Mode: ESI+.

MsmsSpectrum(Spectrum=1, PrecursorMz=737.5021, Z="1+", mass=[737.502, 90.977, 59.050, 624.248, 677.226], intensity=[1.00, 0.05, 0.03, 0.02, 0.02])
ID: Best ion formula, uncertain: C36H74NaO13+. Another ion of the same compound would help confirm this. Retention 45.2 min.

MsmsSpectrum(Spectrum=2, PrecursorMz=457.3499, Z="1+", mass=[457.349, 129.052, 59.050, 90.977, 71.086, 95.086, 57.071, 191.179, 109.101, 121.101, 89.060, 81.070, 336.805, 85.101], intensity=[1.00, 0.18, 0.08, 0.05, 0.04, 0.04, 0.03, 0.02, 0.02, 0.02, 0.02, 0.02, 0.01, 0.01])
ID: Fragments with one fitting formula: 121.101 C9H13+, 109.101 C8H13+, 95.086 C7H11+, 89.060 C4H9O2+, 85.101 C6H13+, 81.070 C6H9+, 71.086 C5H11+, 59.050 C3H7O+, 57.071 C4H9+. Formula: undetermined. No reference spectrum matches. Retention 45.2 min.

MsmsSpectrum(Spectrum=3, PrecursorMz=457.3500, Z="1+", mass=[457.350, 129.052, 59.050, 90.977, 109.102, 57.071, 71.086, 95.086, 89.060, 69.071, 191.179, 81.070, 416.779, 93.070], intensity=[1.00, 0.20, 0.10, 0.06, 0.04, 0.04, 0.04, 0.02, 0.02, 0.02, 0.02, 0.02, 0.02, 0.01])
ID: Fragments with one fitting formula: 109.102 C8H13+, 95.086 C7H11+, 93.070 C7H9+, 89.060 C4H9O2+, 81.070 C6H9+, 71.086 C5H11+, 69.071 C5H9+, 59.050 C3H7O+, 57.071 C4H9+. Formula: undetermined. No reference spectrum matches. Retention 45.3 min.

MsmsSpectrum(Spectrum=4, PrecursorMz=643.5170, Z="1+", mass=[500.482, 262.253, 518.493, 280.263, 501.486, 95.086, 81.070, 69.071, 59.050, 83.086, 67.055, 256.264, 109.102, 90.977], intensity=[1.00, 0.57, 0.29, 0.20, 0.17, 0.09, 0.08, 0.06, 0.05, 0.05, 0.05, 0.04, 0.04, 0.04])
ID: Composition C36H72N2O5P+; not identified further. Retention 45.3 min.

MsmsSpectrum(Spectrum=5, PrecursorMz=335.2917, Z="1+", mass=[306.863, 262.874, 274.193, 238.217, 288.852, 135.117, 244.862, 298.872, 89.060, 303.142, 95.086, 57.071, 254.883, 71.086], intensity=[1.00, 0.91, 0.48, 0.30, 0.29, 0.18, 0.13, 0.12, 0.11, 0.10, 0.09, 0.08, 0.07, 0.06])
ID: Fragments with one fitting formula: 135.117 C10H15+, 95.086 C7H11+, 89.060 C4H9O2+, 71.086 C5H11+. Formula: undetermined. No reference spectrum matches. Retention 45.2 min.

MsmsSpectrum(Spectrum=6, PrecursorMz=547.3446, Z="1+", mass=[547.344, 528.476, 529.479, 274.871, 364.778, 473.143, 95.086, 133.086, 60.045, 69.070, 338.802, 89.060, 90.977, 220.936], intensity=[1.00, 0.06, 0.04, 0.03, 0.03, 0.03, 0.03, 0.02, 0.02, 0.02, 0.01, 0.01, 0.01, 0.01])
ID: Fragments with one fitting formula: 95.086 C7H11+, 89.060 C4H9O2+, 69.070 C5H9+, 60.045 C2H6NO+. Commonly read as 89.060 (polyethylene glycol unit), though other structures fit. Formula: undetermined. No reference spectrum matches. Retention 45.2 min.

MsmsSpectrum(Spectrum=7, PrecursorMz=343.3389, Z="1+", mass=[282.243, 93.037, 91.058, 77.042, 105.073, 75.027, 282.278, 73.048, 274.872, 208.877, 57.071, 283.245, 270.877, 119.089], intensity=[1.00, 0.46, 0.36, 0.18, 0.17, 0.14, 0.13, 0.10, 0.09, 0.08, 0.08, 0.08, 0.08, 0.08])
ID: Fragments with one fitting formula: 57.071 C4H9+. Formula: undetermined. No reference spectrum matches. Retention 45.2 min.

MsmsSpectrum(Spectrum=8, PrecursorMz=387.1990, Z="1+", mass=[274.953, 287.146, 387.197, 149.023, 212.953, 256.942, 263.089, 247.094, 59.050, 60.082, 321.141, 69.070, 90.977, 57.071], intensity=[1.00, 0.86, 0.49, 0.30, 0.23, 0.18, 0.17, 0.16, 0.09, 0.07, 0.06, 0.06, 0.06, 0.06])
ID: Fragments with one fitting formula: 149.023 C8H5O3+, 69.070 C5H9+. Commonly read as 149.023 (phthalate), though other structures fit. Formula: undetermined. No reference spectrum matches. Retention 45.2 min.

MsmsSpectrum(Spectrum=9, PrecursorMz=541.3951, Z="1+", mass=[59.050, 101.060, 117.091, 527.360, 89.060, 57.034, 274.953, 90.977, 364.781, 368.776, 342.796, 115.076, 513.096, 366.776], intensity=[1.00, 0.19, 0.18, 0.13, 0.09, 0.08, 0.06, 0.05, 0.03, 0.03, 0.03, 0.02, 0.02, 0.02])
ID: Tentatively PPG (9), CC(O)COC(C)COC(C)COC(C)COC(C)COC(C)COC(C)COC(C)COC(C)CO (C27H56O10, [M+H]+). Likely class: Organooxygen compounds. Retention 45.3 min.
Peak formulas, by exact mass: m/z 117.091 C6H13O2+; m/z 101.060 C5H9O2+; m/z 89.060 C4H9O2+; m/z 59.050 C3H7O+; m/z 57.034 C3H5O+
Candidates for C27H56O10 [M+H]+, with the chance of each: 62% PPG (9), CC(O)COC(C)COC(C)COC(C)COC(C)COC(C)COC(C)COC(C)COC(C)CO; 38% not listed

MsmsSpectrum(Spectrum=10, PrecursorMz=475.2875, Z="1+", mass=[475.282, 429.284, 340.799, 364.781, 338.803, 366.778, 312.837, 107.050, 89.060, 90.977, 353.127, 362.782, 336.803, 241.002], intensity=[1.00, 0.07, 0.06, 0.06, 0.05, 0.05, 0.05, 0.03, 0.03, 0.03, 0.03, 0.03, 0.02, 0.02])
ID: Losses from the precursor: CH2O2 to 429.284. Fragments with one fitting formula: 107.050 C7H7O+, 89.060 C4H9O2+. Commonly read as 89.060 (polyethylene glycol unit), though other structures fit. Formula: undetermined. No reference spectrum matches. Retention 45.3 min.

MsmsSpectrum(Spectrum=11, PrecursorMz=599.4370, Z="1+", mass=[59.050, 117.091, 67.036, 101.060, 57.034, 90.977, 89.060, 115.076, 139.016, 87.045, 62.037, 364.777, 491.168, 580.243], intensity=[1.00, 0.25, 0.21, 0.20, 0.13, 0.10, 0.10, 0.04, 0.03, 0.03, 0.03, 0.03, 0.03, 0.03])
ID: Tentatively CC(O)COC(C)COC(C)COC(C)COC(C)COCC(C)OCC(C)OCC(C)OCC(C)OCC(C)O or a related isomer (C30H62O11, [M+H]+). Likely class: Organooxygen compounds. Retention 45.4 min.
Peak formulas, by exact mass: m/z 117.091 C6H13O2+; m/z 115.076 C6H11O2+; m/z 101.060 C5H9O2+; m/z 89.060 C4H9O2+; m/z 59.050 C3H7O+; m/z 57.034 C3H5O+
Candidates for C30H62O11 [M+H]+, with the chance of each: 30% PPG (10), CC(O)COC(C)COC(C)COC(C)COC(C)COC(C)COC(C)COC(C)COC(C)COC(C)CO; 13% CC(O)COC(C)COC(C)COC(C)COC(C)COCC(C)OCC(C)OCC(C)OCC(C)OCC(C)O; 57% not listed

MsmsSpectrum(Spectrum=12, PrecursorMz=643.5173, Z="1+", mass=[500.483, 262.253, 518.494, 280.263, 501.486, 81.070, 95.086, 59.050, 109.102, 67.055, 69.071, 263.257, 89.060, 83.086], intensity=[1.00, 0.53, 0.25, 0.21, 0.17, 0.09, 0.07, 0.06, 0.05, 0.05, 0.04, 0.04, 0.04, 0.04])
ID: Composition C36H72N2O5P+; not identified further. Retention 45.1 min.

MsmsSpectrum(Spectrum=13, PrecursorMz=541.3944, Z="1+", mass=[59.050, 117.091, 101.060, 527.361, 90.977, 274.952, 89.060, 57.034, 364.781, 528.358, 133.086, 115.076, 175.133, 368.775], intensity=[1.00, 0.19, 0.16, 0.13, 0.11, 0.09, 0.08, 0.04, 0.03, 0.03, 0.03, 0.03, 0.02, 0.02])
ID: Tentatively PPG (9), CC(O)COC(C)COC(C)COC(C)COC(C)COC(C)COC(C)COC(C)COC(C)CO (C27H56O10, [M+H]+). Likely class: Organooxygen compounds. Retention 45.2 min.
Peak formulas, by exact mass: m/z 117.091 C6H13O2+; m/z 101.060 C5H9O2+; m/z 89.060 C4H9O2+; m/z 59.050 C3H7O+; m/z 57.034 C3H5O+
Candidates for C27H56O10 [M+H]+, with the chance of each: 62% PPG (9), CC(O)COC(C)COC(C)COC(C)COC(C)COC(C)COC(C)COC(C)COC(C)CO; 38% not listed

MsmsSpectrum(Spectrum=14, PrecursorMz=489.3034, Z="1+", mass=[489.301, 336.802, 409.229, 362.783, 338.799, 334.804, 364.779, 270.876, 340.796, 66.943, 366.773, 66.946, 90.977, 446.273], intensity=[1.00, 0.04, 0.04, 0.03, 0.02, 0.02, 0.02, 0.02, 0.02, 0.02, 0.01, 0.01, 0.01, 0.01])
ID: Formula: undetermined. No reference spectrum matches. Retention 45.2 min.

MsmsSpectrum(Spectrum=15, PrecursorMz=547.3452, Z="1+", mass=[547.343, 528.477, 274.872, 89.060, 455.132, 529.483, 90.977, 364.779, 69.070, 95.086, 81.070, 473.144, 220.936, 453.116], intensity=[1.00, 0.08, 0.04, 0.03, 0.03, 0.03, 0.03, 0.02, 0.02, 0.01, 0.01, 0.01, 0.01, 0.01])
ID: Fragments with one fitting formula: 95.086 C7H11+, 89.060 C4H9O2+, 81.070 C6H9+, 69.070 C5H9+. Commonly read as 89.060 (polyethylene glycol unit), though other structures fit. Formula: undetermined. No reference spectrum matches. Retention 45.3 min.

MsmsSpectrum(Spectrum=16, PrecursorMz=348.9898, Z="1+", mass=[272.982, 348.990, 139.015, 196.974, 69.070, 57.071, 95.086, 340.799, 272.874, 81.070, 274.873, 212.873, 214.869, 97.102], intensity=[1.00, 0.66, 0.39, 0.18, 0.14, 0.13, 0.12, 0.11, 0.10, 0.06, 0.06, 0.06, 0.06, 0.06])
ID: Composition C9H18Cl3NaO4P+; not identified further. Retention 45.3 min.

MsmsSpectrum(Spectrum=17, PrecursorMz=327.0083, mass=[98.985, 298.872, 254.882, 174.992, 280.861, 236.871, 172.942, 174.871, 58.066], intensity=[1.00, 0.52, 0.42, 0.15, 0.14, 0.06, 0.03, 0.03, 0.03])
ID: Best ion formula, uncertain: C9H19Cl3O4P+. Likely class: Organic phosphoric acids and derivatives. Retention 45.4 min.
Candidates for C9H18Cl3O4P [M+H]+, with the chance of each: 22% Tris(1-chloro-2-propyl)phosphate, CC(CCl)OP(=O)(OC(C)CCl)OC(C)CCl; 78% not listed

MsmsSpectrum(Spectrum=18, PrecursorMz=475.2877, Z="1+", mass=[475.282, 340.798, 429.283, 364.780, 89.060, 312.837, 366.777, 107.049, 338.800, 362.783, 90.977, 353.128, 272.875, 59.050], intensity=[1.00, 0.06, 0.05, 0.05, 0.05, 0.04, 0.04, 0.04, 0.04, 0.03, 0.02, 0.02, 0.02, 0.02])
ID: Losses from the precursor: CH2O2 to 429.283. Fragments with one fitting formula: 107.049 C7H7O+, 89.060 C4H9O2+, 59.050 C3H7O+. Commonly read as 89.060 (polyethylene glycol unit), though other structures fit. Formula: undetermined. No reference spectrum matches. Retention 45.4 min.

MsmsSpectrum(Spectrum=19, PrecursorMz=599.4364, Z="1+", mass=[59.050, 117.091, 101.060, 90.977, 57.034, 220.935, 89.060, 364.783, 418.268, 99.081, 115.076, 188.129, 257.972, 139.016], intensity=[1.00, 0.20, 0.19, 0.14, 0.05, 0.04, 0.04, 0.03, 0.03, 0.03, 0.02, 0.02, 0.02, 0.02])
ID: Tentatively CC(O)COC(C)COC(C)COC(C)COC(C)COCC(C)OCC(C)OCC(C)OCC(C)OCC(C)O or a related isomer (C30H62O11, [M+H]+). Likely class: Organooxygen compounds. Retention 45.3 min.
Peak formulas, by exact mass: m/z 117.091 C6H13O2+; m/z 101.060 C5H9O2+; m/z 59.050 C3H7O+; m/z 57.034 C3H5O+
Candidates for C30H62O11 [M+H]+, with the chance of each: 30% PPG (10), CC(O)COC(C)COC(C)COC(C)COC(C)COC(C)COC(C)COC(C)COC(C)COC(C)CO; 13% CC(O)COC(C)COC(C)COC(C)COC(C)COCC(C)OCC(C)OCC(C)OCC(C)OCC(C)O; 57% not listed

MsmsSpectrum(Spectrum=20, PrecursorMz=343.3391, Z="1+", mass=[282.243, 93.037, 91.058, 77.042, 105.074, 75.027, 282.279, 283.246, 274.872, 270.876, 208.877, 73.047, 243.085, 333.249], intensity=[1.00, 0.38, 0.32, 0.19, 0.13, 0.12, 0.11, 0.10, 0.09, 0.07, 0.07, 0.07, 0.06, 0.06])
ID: Formula: undetermined. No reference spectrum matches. Retention 45.4 min.

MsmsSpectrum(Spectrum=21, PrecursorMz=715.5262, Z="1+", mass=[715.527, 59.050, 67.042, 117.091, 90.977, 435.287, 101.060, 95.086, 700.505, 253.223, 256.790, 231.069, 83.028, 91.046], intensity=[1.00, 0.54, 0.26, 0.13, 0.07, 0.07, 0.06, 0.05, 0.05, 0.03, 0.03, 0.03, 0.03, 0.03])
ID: Fragments with one fitting formula: 117.091 C6H13O2+, 101.060 C5H9O2+, 95.086 C7H11+. Formula: undetermined. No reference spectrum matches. Retention 45.3 min.

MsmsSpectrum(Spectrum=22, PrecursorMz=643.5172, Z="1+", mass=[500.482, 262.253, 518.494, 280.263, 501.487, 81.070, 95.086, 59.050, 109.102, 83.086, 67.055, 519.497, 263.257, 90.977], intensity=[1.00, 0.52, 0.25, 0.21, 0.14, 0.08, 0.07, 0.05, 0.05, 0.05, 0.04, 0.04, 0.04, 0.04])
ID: Composition C36H72N2O5P+; not identified further. Retention 45.2 min.

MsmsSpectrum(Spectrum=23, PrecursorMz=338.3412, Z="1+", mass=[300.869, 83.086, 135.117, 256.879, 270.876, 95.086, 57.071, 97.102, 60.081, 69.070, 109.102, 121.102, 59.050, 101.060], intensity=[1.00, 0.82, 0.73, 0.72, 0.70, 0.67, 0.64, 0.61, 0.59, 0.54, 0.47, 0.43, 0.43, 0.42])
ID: Composition C22H44NO+; not identified further. Retention 45.2 min.
Peak formulas, by exact mass: m/z 135.117 C10H15+; m/z 121.102 C9H13+; m/z 109.102 C8H13+; m/z 97.102 C7H13+; m/z 95.086 C7H11+; m/z 83.086 C6H11+; m/z 69.070 C5H9+; m/z 60.081 C3H10N+; m/z 59.050 C3H7O+; m/z 57.071 C4H9+

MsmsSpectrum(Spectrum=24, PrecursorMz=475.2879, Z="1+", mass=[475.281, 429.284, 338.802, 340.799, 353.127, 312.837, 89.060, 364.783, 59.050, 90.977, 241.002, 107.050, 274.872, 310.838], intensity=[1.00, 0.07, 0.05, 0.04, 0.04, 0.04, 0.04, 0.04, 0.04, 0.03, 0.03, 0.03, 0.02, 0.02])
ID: Losses from the precursor: CH2O2 to 429.284. Fragments with one fitting formula: 107.050 C7H7O+, 89.060 C4H9O2+, 59.050 C3H7O+. Commonly read as 89.060 (polyethylene glycol unit), though other structures fit. Formula: undetermined. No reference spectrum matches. Retention 45.1 min.

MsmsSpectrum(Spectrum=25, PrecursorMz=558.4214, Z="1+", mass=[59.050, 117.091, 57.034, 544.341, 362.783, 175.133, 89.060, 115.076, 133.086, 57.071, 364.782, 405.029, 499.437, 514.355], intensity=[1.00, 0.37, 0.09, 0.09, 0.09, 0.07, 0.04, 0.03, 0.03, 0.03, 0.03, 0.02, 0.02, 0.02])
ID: Tentatively PPG (9), CC(O)COC(C)COC(C)COC(C)COC(C)COC(C)COC(C)COC(C)COC(C)CO (C27H56O10, [M+NH4]+). Retention 45.2 min.
Peak formulas, by exact mass: m/z 175.133 C9H19O3+; m/z 117.091 C6H13O2+; m/z 89.060 C4H9O2+; m/z 59.050 C3H7O+; m/z 57.034 C3H5O+
Candidates for C27H56O10 [M+NH4]+, with the chance of each: 57% PPG (9), CC(O)COC(C)COC(C)COC(C)COC(C)COC(C)COC(C)COC(C)COC(C)CO; 43% not listed

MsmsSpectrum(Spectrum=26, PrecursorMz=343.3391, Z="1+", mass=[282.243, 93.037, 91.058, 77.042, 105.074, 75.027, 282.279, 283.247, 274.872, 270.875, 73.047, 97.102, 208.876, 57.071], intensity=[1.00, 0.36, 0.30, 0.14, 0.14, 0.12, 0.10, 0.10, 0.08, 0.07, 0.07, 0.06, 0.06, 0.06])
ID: Fragments with one fitting formula: 97.102 C7H13+, 57.071 C4H9+. Formula: undetermined. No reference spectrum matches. Retention 45.3 min.

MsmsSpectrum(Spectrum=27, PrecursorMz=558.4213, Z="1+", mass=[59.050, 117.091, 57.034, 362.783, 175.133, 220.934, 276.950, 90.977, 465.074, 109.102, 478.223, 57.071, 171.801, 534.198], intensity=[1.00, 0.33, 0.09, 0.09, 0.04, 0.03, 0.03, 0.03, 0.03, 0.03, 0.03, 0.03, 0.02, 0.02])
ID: Tentatively PPG (9), CC(O)COC(C)COC(C)COC(C)COC(C)COC(C)COC(C)COC(C)COC(C)CO (C27H56O10, [M+NH4]+). Retention 45.3 min.
Peak formulas, by exact mass: m/z 175.133 C9H19O3+; m/z 117.091 C6H13O2+; m/z 59.050 C3H7O+; m/z 57.034 C3H5O+
Candidates for C27H56O10 [M+NH4]+, with the chance of each: 57% PPG (9), CC(O)COC(C)COC(C)COC(C)COC(C)COC(C)COC(C)COC(C)COC(C)CO; 43% not listed

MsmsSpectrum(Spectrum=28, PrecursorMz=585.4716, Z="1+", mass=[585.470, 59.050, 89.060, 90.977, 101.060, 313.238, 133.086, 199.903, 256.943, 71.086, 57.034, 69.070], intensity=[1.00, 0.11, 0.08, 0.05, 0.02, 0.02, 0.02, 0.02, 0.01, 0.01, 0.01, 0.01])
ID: Fragments with one fitting formula: 133.086 C6H13O3+, 101.060 C5H9O2+, 89.060 C4H9O2+, 71.086 C5H11+, 69.070 C5H9+, 59.050 C3H7O+, 57.034 C3H5O+. Commonly read as 133.086 (polyethylene glycol unit), 89.060 (polyethylene glycol unit), though other structures fit. Formula: undetermined. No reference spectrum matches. Retention 45.3 min.

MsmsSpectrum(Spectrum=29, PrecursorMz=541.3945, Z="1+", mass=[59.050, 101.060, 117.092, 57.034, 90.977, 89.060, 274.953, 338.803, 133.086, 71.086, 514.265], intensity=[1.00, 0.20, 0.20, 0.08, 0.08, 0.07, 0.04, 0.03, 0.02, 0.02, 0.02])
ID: Tentatively PPG (9), CC(O)COC(C)COC(C)COC(C)COC(C)COC(C)COC(C)COC(C)COC(C)CO (C27H56O10, [M+H]+). Retention 45.4 min.
Peak formulas, by exact mass: m/z 117.092 C6H13O2+; m/z 101.060 C5H9O2+; m/z 89.060 C4H9O2+; m/z 59.050 C3H7O+; m/z 57.034 C3H5O+
Candidates for C27H56O10 [M+H]+, with the chance of each: 63% PPG (9), CC(O)COC(C)COC(C)COC(C)COC(C)COC(C)COC(C)COC(C)COC(C)CO; 37% not listed

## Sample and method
Sample origin: Bathymodiolus childressi
Instrument: Q Exactive
Preparation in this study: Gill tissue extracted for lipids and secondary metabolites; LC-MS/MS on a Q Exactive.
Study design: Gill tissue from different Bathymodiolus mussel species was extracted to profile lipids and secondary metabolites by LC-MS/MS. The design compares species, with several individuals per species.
Sample: material: gill tissue
Title: Bathymodiolus comp
